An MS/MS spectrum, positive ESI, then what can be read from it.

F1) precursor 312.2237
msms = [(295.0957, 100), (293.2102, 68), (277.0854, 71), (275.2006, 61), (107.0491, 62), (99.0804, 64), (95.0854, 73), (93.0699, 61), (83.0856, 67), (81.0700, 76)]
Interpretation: By mass alone: 95.0854 C7H11+, 93.0699 C7H9+, 83.0856 C6H11+, 81.0700 C6H9+. No confident formula. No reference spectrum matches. tR 3.0 min.

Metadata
Source: Mus musculus
Acquired on: Q Exactive
Preparation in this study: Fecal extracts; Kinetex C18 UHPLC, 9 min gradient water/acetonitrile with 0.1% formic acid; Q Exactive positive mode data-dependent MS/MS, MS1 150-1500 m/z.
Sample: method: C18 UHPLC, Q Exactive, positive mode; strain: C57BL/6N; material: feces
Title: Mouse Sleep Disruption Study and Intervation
